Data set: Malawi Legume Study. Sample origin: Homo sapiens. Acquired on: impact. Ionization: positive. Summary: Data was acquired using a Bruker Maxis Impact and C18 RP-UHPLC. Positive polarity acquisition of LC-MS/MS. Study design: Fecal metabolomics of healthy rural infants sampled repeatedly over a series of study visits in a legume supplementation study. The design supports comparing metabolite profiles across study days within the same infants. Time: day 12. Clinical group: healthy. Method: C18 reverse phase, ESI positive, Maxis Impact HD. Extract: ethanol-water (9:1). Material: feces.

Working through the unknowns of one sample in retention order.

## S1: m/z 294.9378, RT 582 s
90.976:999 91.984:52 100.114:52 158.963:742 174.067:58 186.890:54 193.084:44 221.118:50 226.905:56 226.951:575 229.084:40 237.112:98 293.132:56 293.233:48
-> Likely inorganic or metal-containing ion. Estimated probability 0.80.

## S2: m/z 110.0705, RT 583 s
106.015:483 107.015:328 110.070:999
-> Best ion formula, uncertain: C5H8N3+. This scan alone may not settle the call.

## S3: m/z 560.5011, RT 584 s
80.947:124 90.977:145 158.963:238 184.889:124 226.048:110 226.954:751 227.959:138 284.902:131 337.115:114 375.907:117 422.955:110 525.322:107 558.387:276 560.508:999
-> Best ion formula, uncertain: C36H66NO3+. This scan alone may not settle the call.

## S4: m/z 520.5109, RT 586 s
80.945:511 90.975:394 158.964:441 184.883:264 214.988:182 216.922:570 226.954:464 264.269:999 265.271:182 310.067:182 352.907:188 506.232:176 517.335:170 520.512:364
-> Best ion formula, uncertain: C34H66NO2+. Much of the strong signal is not assigned to this ion.

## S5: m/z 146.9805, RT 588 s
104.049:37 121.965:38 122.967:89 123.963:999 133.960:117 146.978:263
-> Likely inorganic or metal-containing ion. Estimated probability 0.80.

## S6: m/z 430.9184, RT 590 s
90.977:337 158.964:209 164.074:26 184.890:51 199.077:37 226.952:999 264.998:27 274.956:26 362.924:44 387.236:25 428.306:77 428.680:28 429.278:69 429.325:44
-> Likely inorganic or metal-containing ion. Estimated probability 0.80.

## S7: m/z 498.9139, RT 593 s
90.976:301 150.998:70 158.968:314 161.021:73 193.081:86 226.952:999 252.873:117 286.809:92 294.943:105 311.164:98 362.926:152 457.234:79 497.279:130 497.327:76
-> Likely inorganic or metal-containing ion. This scan alone may not settle the call. Estimated probability 0.65.

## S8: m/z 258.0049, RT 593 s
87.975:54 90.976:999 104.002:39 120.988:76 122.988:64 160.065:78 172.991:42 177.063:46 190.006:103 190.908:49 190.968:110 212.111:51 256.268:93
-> Likely inorganic or metal-containing ion. Estimated probability 0.80.
